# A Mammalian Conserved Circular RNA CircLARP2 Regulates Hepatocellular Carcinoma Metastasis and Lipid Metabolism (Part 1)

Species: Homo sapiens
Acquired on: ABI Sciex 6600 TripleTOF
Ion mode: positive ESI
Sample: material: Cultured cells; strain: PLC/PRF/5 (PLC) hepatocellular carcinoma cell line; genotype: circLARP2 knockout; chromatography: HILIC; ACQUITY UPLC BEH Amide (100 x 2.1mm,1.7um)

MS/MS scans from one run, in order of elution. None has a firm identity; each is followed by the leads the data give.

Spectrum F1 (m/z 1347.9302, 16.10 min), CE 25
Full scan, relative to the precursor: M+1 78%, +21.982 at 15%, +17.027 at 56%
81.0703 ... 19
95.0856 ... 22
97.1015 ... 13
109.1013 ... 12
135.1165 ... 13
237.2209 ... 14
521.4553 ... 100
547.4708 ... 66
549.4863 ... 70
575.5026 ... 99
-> Ion formula probably C73H137O17P2+. Some main peaks are unassigned, so the spectrum may be mixed.

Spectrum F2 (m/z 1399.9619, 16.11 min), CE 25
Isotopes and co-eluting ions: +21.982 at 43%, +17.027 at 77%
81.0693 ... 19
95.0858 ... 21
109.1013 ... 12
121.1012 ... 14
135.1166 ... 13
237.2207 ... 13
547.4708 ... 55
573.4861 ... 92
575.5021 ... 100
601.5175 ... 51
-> Ion formula probably C77H141O17P2+. Some main peaks are unassigned, so the spectrum may be mixed.

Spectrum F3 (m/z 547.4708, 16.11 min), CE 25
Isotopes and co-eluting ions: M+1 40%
81.0703 ... 18 [C6H9+]
83.0859 ... 14 [C6H11+]
95.0858 ... 18 [C7H11+]
97.1014 ... 12 [C7H13+]
109.1013 ... 10 [C8H13+]
121.1011 ... 16 [C9H13+]
123.1167 ... 9 [C9H15+]
135.1166 ... 13 [C10H15+]
237.2206 ... 19 [C16H29O+]
547.4707 ... 100 [precursor]
-> Ion formula probably C35H63O4+.

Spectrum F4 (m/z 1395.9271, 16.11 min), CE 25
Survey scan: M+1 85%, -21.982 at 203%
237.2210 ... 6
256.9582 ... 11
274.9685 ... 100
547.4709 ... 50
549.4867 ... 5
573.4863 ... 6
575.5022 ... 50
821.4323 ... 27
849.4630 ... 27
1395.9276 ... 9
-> C75H138NaO17P2+; most likely C75H138O17P2 as [M+Na]+. No structure assigned. Some main peaks are unassigned, so the spectrum may be mixed.

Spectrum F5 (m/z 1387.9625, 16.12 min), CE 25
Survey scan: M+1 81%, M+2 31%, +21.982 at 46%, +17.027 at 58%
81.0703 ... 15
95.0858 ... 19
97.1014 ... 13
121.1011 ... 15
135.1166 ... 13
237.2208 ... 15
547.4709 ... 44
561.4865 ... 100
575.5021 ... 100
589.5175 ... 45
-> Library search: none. Formula: undetermined. Small ions: 135.1166 C10H15+, 121.1011 C9H13+, 97.1014 C7H13+, 95.0858 C7H11+, 81.0703 C6H9+.

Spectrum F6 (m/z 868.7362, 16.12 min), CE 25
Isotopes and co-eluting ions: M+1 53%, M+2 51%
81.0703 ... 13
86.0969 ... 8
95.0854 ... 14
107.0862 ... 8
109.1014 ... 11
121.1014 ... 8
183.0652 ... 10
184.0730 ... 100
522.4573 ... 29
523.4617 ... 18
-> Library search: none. Formula: undetermined. Small ions: 121.1014 C9H13+, 109.1014 C8H13+, 95.0854 C7H11+, 86.0969 C5H12N+, 81.0703 C6H9+.

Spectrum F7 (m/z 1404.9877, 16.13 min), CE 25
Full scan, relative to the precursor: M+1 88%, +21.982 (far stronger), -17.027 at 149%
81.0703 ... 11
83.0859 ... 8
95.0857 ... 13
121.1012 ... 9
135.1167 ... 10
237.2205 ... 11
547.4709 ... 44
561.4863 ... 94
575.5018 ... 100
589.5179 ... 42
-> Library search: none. Formula: undetermined. Small ions: 135.1167 C10H15+, 121.1012 C9H13+, 95.0857 C7H11+, 83.0859 C6H11+, 81.0703 C6H9+.

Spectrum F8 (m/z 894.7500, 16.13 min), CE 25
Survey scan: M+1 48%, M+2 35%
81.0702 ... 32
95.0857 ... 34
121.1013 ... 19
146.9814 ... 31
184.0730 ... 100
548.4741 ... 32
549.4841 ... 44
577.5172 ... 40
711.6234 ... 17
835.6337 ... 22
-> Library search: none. Formula: undetermined. Small ions: 121.1013 C9H13+, 95.0857 C7H11+, 81.0702 C6H9+.

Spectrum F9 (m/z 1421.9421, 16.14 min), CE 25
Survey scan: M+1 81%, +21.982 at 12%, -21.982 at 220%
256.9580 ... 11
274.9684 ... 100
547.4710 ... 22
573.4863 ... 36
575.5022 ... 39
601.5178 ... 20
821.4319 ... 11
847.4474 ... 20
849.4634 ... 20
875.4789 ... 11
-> Ion formula probably C77H140NaO17P2+. Another ion of the same compound would help confirm this. Some main peaks are unassigned, so the spectrum may be mixed.

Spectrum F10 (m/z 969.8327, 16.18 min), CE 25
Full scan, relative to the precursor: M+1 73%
86.0968 ... 4
124.9997 ... 2
184.0728 ... 100 [C5H15NO4P+]
-> Ion formula probably C57H114N2O7P+. Likely class: Sphingolipids. Another ion of the same compound would help confirm this. Confidence 0.84.

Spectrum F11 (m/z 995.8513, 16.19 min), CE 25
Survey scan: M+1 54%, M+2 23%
86.0968 ... 4
124.9997 ... 2
184.0728 ... 100 [C5H15NO4P+]
-> Ion formula probably C59H116N2O7P+. Confidence 0.87.

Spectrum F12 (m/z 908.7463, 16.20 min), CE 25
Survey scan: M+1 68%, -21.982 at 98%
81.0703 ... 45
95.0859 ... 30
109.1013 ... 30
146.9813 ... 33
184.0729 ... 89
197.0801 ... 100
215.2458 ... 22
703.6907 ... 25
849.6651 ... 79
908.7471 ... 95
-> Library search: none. Formula: undetermined. Small ions: 109.1013 C8H13+, 95.0859 C7H11+, 81.0703 C6H9+.

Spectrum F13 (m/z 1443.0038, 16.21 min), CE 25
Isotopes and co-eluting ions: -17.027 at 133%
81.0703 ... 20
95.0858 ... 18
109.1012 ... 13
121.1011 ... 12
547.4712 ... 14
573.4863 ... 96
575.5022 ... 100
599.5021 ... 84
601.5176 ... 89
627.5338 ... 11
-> Ion formula probably C79H146NO17P2+. Some main peaks are unassigned, so the spectrum may be mixed.

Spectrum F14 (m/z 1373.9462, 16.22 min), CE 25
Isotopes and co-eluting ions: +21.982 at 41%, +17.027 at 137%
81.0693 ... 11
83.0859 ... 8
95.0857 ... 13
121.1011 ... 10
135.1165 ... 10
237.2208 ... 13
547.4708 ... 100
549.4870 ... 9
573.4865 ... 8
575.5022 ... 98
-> Composition C75H139O17P2+; not identified further. Some main peaks are unassigned, so the spectrum may be mixed.

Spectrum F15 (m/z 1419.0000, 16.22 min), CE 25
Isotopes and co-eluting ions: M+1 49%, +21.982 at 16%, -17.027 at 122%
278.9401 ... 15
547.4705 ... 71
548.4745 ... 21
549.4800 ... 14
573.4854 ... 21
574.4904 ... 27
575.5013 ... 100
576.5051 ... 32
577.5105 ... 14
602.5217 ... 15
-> Composition C77H146NO17P2+; not identified further. A better scan would help confirm this. Some main peaks are unassigned, so the spectrum may be mixed.

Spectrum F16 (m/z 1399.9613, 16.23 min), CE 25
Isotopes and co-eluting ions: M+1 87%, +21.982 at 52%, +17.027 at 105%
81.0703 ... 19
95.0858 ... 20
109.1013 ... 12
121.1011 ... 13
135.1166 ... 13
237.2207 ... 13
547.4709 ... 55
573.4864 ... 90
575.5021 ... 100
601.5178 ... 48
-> Ion formula probably C77H141O17P2+. Some main peaks are unassigned, so the spectrum may be mixed.

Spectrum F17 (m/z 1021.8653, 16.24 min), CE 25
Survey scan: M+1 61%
86.0968 ... 4 [C5H12N+]
124.9998 ... 2
184.0728 ... 100 [C5H15NO4P+]
-> Ion formula probably C61H118N2O7P+. Confidence 0.64.

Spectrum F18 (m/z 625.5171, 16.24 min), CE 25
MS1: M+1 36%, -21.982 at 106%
79.0546 ... 9 [C6H7+]
81.0702 ... 26 [C6H9+]
93.0701 ... 16 [C7H9+]
95.0857 ... 23 [C7H11+]
107.0856 ... 12 [C8H11+]
109.1012 ... 12 [C8H13+]
121.1011 ... 12 [C9H13+]
135.1165 ... 8 [C10H15+]
163.1477 ... 8 [C12H19+]
625.5173 ... 100 [precursor]
-> C41H69O4+; most likely C41H70O5 as [M+H-H2O]+. No structure assigned. Likely class: Glycerolipids. Confidence 0.88.

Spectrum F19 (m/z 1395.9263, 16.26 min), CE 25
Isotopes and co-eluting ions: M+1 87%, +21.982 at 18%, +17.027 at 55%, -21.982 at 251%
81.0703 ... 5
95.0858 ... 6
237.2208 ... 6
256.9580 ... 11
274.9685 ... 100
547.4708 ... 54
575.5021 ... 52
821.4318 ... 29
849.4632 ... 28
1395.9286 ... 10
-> C75H138NaO17P2+; most likely C75H138O17P2 as [M+Na]+. No structure assigned. Some main peaks are unassigned, so the spectrum may be mixed.

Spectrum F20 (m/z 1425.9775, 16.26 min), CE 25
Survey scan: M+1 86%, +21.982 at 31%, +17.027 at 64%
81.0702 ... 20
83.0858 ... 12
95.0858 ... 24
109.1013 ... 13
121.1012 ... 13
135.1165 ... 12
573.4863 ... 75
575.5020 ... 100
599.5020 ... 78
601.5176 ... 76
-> Composition C79H143O17P2+; not identified further. Some main peaks are unassigned, so the spectrum may be mixed.

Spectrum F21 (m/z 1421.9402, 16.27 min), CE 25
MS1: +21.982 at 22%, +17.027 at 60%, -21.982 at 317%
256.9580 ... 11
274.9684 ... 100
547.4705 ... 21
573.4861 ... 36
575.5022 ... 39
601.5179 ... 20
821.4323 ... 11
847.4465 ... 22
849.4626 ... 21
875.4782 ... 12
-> Ion formula probably C77H140NaO17P2+. Another ion of the same compound would help confirm this. Some main peaks are unassigned, so the spectrum may be mixed.

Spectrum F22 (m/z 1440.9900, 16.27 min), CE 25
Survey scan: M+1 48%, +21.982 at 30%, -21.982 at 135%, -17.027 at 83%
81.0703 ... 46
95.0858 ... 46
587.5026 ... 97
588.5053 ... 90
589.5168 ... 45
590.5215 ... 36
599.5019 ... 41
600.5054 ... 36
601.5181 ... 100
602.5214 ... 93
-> Ion formula probably C77H145NNaO17P2+. Another ion of the same compound would help confirm this. Some main peaks are unassigned, so the spectrum may be mixed.

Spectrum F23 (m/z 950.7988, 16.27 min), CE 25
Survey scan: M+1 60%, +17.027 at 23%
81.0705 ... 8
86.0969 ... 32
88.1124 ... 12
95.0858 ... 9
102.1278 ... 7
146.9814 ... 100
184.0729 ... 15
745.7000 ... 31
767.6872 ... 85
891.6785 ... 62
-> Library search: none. Formula: undetermined. Small ions: 102.1278 C6H16N+, 95.0858 C7H11+, 88.1124 C5H14N+, 86.0969 C5H12N+.

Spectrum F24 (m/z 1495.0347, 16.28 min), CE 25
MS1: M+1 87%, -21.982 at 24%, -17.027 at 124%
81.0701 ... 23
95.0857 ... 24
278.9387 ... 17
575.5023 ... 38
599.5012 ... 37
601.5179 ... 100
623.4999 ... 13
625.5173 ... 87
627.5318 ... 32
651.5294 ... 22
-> Ion formula probably C83H150NO17P2+. Some main peaks are unassigned, so the spectrum may be mixed.

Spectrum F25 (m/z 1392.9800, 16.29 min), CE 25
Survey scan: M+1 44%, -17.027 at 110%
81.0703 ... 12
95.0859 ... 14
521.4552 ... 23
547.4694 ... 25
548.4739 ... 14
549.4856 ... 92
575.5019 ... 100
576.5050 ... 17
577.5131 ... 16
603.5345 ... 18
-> Ion formula probably C75H142NO17P2+. What was isolated is the M+2 isotope of that ion.

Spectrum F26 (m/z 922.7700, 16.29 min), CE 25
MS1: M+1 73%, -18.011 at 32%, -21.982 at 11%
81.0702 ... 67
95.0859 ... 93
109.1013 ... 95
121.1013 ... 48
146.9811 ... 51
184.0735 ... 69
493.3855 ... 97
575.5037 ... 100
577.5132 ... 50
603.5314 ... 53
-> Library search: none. Formula: undetermined. Small ions: 121.1013 C9H13+, 109.1013 C8H13+, 95.0859 C7H11+, 81.0702 C6H9+.

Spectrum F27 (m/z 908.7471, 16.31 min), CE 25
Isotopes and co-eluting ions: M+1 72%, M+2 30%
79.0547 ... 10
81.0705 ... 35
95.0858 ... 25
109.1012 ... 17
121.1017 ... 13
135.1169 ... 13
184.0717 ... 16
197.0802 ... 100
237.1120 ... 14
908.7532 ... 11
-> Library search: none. Formula: undetermined. Small ions: 135.1169 C10H15+, 121.1017 C9H13+, 109.1012 C8H13+, 95.0858 C7H11+, 79.0547 C6H7+.

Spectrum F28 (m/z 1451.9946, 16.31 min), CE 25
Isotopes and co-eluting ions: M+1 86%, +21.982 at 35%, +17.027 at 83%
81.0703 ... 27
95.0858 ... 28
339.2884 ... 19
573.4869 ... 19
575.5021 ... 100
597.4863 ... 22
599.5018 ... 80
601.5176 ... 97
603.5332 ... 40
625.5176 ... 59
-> Composition C81H145O17P2+; not identified further. Another ion of the same compound would help confirm this. Some main peaks are unassigned, so the spectrum may be mixed.

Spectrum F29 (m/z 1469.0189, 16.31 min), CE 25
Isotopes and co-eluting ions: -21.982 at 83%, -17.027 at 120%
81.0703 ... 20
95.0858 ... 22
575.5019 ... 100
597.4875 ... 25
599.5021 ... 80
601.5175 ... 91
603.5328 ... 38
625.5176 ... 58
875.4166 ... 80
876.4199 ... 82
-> Ion formula probably C79H149NNaO17P2+. Another ion of the same compound would help confirm this. Some main peaks are unassigned, so the spectrum may be mixed.

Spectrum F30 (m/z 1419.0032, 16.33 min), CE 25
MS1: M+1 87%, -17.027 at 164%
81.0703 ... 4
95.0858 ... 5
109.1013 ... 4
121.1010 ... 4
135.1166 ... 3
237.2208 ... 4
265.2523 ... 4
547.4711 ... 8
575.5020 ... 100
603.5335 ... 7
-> Composition C77H146NO17P2+; not identified further. Some main peaks are unassigned, so the spectrum may be mixed.

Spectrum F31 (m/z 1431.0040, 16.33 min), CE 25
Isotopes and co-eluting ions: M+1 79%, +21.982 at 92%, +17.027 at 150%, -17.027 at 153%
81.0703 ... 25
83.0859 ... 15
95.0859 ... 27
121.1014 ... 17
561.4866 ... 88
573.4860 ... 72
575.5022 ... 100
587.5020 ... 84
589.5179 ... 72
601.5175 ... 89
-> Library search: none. Formula: undetermined. Small ions: 121.1014 C9H13+, 95.0859 C7H11+, 83.0859 C6H11+, 81.0703 C6H9+.

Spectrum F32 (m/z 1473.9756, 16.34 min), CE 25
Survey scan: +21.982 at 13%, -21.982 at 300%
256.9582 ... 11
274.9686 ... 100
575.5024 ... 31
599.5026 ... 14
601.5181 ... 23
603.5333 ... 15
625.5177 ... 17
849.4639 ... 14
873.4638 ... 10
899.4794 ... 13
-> Ion formula probably C81H144NaO17P2+. Another ion of the same compound would help confirm this. Some main peaks are unassigned, so the spectrum may be mixed.

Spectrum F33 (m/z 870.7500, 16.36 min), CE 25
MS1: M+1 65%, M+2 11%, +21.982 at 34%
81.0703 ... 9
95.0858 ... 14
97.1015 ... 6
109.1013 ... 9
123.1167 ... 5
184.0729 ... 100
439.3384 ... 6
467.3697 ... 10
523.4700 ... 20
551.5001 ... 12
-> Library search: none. Formula: undetermined. Small ions: 123.1167 C9H15+, 109.1013 C8H13+, 97.1015 C7H13+, 95.0858 C7H11+, 81.0703 C6H9+.

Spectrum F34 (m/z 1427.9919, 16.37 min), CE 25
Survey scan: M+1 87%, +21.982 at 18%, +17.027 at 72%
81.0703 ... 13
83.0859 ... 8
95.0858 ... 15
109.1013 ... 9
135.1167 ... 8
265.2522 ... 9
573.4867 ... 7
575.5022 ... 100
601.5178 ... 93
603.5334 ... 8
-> Composition C79H145O17P2+; not identified further. Some main peaks are unassigned, so the spectrum may be mixed.
